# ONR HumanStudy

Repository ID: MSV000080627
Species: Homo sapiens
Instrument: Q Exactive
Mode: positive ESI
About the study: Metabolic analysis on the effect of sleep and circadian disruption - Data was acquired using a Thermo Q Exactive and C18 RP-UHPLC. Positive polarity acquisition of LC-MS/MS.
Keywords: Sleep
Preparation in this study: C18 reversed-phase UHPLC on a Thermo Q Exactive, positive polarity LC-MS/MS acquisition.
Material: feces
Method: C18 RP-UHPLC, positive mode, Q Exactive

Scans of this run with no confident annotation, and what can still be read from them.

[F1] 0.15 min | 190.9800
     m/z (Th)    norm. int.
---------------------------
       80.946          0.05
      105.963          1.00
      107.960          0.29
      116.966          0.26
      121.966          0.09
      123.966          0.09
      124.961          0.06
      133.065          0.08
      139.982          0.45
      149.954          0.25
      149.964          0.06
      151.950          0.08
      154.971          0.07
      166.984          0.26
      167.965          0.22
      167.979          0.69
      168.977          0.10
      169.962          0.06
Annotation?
Likely inorganic or metal-containing ion.

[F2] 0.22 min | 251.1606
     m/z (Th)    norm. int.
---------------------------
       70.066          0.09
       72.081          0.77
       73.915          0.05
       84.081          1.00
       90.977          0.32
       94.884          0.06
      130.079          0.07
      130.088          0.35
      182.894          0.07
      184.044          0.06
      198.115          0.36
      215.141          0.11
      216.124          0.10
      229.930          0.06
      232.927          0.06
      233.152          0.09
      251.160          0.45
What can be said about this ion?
Likely formula C10H22N2O5 ([M+H]+, ion C10H23N2O5+). This scan alone may not settle the call.
Assigned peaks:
m/z 70.066 C4H8N+
m/z 72.081 C4H10N+
m/z 84.081 C5H10N+
m/z 216.124 C10H18NO4+
m/z 251.160 C10H23N2O5+ precursor

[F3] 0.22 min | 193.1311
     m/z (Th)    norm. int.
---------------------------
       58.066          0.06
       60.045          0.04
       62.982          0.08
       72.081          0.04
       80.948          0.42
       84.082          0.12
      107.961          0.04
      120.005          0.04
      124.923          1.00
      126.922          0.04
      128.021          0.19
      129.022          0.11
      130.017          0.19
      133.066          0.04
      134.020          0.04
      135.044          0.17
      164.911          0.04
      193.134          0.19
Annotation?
Ion formula C9H18N2NaO+; adduct and structure open. This ion alone may not settle the call. Much of the strong signal is not assigned to this ion.

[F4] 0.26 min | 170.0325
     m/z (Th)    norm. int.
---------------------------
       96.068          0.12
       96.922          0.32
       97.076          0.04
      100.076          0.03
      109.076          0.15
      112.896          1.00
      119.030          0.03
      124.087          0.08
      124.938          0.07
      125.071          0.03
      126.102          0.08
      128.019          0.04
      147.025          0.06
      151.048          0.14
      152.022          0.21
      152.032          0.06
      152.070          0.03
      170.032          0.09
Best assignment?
Losses from the precursor: H2O to 152.022.

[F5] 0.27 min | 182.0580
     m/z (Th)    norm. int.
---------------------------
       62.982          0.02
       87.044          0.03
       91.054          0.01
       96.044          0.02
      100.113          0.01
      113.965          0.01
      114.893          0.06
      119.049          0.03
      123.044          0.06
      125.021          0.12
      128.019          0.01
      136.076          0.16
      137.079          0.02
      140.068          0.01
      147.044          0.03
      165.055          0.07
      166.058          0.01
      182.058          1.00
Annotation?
Fragments with one fitting formula: 91.054 C7H7+, 87.044 C4H7O2+.

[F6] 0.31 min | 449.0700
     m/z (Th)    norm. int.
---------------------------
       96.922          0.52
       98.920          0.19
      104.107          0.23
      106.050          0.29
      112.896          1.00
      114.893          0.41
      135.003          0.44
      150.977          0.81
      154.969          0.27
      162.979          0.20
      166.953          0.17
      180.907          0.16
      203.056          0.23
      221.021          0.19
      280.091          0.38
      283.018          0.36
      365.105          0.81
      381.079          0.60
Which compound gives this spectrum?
Fragments with one fitting formula: 106.050 C3H8NO3+, 104.107 C5H14NO+.

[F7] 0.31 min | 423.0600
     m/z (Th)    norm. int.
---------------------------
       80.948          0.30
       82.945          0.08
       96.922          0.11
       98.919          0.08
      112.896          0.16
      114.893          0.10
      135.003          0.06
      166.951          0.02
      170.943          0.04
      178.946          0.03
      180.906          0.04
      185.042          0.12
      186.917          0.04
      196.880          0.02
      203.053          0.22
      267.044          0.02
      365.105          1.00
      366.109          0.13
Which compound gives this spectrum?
Likely metal adduct ion.

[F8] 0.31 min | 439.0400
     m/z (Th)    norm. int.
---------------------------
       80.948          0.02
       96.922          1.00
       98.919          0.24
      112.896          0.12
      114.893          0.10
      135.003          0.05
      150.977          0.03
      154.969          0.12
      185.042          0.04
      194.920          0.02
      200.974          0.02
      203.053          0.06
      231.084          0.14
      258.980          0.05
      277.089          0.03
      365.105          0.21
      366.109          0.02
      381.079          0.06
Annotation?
Likely inorganic or metal-containing ion.

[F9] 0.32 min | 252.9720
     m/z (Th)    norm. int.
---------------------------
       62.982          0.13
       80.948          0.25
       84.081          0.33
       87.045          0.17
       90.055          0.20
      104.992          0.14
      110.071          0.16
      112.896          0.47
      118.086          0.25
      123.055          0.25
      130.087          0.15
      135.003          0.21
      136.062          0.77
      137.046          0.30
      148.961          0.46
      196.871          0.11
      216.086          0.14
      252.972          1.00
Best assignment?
No annotation.

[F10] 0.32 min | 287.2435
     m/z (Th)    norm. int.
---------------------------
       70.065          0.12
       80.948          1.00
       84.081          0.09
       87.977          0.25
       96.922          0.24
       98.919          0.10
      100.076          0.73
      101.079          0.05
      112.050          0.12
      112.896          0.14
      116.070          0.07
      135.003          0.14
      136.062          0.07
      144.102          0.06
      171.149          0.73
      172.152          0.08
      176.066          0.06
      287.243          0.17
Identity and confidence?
Tentative composition C14H31N4O2+.

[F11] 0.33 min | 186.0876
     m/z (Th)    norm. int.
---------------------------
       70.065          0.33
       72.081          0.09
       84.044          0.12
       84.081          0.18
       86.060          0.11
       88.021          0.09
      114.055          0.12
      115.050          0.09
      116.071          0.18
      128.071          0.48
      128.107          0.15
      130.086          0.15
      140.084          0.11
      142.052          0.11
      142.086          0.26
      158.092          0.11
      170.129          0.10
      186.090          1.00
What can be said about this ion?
Losses from the precursor: CO to 158.092. Ranked ion formulas (unconfirmed): C7H12N3O3+, score 0.60. The first would be C7H11N3O3 as [M+H]+. Under C7H12N3O3+: fragment formulas: 158.092 C6H12N3O2+, 130.086 C6H12NO2+, 128.071 C6H10NO2+, 116.071 C5H10NO2+, 115.050 C4H7N2O2+, 114.055 C5H8NO2+, 86.060 C4H8NO+, 84.081 C5H10N+, 84.044 C4H6NO+, 72.081 C4H10N+, 70.065 C4H8N+.

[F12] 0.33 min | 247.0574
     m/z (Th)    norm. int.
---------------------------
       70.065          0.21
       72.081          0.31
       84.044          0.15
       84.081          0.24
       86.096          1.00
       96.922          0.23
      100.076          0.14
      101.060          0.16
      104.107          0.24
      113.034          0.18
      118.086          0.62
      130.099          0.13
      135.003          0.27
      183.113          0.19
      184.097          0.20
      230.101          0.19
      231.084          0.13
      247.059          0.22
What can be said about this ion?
Fragments with one fitting formula: 118.086 C5H12NO2+, 86.096 C5H12N+, 84.081 C5H10N+, 84.044 C4H6NO+, 72.081 C4H10N+, 70.065 C4H8N+.

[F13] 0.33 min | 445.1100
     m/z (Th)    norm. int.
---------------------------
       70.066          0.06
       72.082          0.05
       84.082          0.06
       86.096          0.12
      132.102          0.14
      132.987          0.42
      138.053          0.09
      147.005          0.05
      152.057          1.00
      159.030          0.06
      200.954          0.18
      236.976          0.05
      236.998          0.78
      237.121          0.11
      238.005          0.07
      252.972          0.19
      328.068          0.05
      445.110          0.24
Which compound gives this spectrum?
Fragments with one fitting formula: 86.096 C5H12N+, 84.082 C5H10N+, 72.082 C4H10N+, 70.066 C4H8N+.

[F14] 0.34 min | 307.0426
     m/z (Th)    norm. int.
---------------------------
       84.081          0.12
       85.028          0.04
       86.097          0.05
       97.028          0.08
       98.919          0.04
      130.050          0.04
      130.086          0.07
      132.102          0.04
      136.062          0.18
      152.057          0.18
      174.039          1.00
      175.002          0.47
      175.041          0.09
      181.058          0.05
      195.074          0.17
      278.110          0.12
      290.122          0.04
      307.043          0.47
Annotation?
Losses from the precursor: C5H8O4 to 175.002. Fragments with one fitting formula: 84.081 C5H10N+.

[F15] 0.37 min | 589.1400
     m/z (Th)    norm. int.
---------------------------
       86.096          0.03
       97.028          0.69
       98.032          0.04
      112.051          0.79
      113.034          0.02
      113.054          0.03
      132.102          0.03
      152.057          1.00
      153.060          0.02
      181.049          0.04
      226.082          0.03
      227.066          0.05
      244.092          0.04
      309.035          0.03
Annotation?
[M+H]+ of C19H25N8O12P; a weak lead is Nc1ccn(C2OC(COP(=O)(O)OC3C(CO)OC(n4cnc5c(=O)[nH]c(N)nc54)C3O)C(O)C2O)c(=O)n1 or something close to it. Likely class: Pyrimidine nucleotides.
Chance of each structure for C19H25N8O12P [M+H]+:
Nc1ccn(C2OC(COP(=O)(O)OC3C(CO)OC(n4cnc5c(=O)[nH]c(N)nc54)C3O)C(O)C2O)c(=O)n1: 0.16
Nc1ccn(C2OC(CO)C(OP(=O)(O)OCC3OC(n4cnc5c(=O)[nH]c(N)nc54)C(O)C3O)C2O)c(=O)n1: 0.06
N=c1ccn(C2OC(CO)C(O)C2OP(=O)(O)OCC2OC(n3cnc4c(O)nc(=N)[nH]c43)C(O)C2O)c(O)n1: 0.03
none of these: 0.75
Assigned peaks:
m/z 97.028 C5H5O2+
m/z 112.051 C4H6N3O+
m/z 152.057 C5H6N5O+

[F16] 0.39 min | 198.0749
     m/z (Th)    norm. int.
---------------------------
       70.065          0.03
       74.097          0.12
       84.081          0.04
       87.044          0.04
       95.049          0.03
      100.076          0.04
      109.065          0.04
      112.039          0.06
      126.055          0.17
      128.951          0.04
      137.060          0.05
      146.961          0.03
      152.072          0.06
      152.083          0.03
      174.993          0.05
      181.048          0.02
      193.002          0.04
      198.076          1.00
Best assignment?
Tentative composition C9H12NO4+.
Assigned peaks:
m/z 70.065 C4H8N+
m/z 84.081 C5H10N+
m/z 87.044 C4H7O2+
m/z 95.049 C6H7O+
m/z 100.076 C5H10NO+
m/z 109.065 C7H9O+
m/z 112.039 C5H6NO2+
m/z 126.055 C6H8NO2+
m/z 137.060 C8H9O2+
m/z 181.048 C9H9O4+
m/z 198.076 C9H12NO4+ precursor

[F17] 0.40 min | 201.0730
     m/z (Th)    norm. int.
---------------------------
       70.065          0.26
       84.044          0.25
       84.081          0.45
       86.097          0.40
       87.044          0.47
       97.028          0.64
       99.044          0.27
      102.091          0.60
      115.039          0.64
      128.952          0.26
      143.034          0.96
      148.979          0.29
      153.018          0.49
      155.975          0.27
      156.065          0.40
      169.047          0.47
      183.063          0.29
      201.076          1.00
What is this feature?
Losses from the precursor: H2O to 183.063, CH4O to 169.047. Fragments with one fitting formula: 87.044 C4H7O2+, 84.044 C4H6NO+, 70.065 C4H8N+.

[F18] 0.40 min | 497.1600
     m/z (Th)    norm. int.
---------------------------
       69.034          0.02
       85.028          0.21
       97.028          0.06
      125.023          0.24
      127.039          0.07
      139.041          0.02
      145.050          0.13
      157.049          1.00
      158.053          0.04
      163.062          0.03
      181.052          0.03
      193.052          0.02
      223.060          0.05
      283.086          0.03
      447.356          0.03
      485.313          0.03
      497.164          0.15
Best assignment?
Tentative composition C18H34KO13+. This ion alone may not settle the call.
Assigned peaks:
m/z 85.028 C4H5O2+
m/z 97.028 C5H5O2+
m/z 125.023 C6H5O3+
m/z 127.039 C6H7O3+
m/z 145.050 C6H9O4+
m/z 157.049 C7H9O4+
m/z 223.060 C11H11O5+
m/z 497.164 C18H34KO13+ precursor

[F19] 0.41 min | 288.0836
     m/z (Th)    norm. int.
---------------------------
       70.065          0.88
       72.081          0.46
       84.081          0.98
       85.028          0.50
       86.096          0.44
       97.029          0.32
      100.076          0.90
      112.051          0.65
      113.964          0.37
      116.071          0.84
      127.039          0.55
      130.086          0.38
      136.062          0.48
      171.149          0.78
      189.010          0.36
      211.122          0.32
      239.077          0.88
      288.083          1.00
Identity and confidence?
Losses from the precursor: C6H8O6 to 112.051. Fragments with one fitting formula: 116.071 C5H10NO2+, 97.029 C5H5O2+, 86.096 C5H12N+, 85.028 C4H5O2+, 84.081 C5H10N+, 72.081 C4H10N+, 70.065 C4H8N+. Ranked ion formulas (unconfirmed): C8H19NO8P+, score 0.25.

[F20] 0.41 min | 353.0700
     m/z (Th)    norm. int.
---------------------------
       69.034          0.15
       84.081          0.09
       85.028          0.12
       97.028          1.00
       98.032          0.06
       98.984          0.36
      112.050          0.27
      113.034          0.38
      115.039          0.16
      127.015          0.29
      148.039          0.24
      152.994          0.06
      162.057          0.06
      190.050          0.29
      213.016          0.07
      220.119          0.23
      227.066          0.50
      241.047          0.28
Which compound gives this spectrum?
Fragments with one fitting formula: 115.039 C5H7O3+, 85.028 C4H5O2+, 84.081 C5H10N+. Ranked ion formulas (unconfirmed): C11H14N4NaO8+, score 0.10.

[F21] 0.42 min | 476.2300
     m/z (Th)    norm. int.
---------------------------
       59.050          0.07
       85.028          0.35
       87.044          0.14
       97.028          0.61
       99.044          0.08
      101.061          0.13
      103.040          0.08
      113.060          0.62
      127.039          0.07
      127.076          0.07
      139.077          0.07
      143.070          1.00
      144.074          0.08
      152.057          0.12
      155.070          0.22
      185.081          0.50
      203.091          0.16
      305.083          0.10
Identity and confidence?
Likely formula C18H34O13 ([M+NH4]+, ion C18H38NO13+).
Assigned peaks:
m/z 59.050 C3H7O+
m/z 85.028 C4H5O2+
m/z 87.044 C4H7O2+
m/z 97.028 C5H5O2+
m/z 99.044 C5H7O2+
m/z 101.061 C5H9O2+
m/z 103.040 C4H7O3+
m/z 113.060 C6H9O2+
m/z 127.039 C6H7O3+
m/z 127.076 C7H11O2+
m/z 143.070 C7H11O3+
m/z 155.070 C8H11O3+
m/z 185.081 C9H13O4+
m/z 203.091 C9H15O5+

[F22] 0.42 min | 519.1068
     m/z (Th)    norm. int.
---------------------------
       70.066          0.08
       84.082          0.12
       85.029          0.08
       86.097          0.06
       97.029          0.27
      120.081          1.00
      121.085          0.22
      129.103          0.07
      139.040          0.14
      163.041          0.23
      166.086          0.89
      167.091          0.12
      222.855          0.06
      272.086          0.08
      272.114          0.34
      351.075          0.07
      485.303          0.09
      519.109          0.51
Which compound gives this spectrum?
Fragments with one fitting formula: 129.103 C6H13N2O+, 120.081 C8H10N+, 97.029 C5H5O2+, 86.097 C5H12N+, 85.029 C4H5O2+, 84.082 C5H10N+, 70.066 C4H8N+.

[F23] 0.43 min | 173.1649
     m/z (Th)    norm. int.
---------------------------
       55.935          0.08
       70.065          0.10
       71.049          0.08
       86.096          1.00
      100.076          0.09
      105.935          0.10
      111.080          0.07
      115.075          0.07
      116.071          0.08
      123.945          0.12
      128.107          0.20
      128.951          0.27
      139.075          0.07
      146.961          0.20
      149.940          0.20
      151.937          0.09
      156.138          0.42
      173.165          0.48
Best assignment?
Likely formula C9H20N2O ([M+H]+, ion C9H21N2O+). Likely class: Carboximidic acids and derivatives. This scan alone may not settle the call.
Chance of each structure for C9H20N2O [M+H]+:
N-(5-aminopentyl)butanamide, CCCC(=O)NCCCCCN (in silico): 0.10
N-(5-aminopentyl)-2-methylpropanamide, CC(C)C(=O)NCCCCCN: 0.05
none of these: 0.85
Assigned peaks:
m/z 70.065 C4H8N+
m/z 71.049 C4H7O+
m/z 86.096 C5H12N+
m/z 100.076 C5H10NO+
m/z 128.107 C7H14NO+
m/z 156.138 C9H18NO+
m/z 173.165 C9H21N2O+ precursor

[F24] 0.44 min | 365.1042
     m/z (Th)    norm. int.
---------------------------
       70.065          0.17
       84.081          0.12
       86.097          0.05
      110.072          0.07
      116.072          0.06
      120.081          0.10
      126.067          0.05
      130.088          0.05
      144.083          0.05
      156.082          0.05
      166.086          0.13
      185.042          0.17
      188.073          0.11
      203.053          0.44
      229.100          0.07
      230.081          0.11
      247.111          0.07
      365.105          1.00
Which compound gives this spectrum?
Losses from the precursor: C6H10O5 to 203.053, C6H12O6 to 185.042. Fragments with one fitting formula: 120.081 C8H10N+, 116.072 C5H10NO2+, 86.097 C5H12N+, 84.081 C5H10N+, 70.065 C4H8N+.

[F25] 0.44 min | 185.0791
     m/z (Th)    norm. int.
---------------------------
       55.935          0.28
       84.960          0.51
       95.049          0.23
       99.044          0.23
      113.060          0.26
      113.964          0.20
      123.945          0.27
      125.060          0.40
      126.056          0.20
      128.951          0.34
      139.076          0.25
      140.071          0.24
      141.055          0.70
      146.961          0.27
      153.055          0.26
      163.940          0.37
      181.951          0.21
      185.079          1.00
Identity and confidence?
Not annotated.
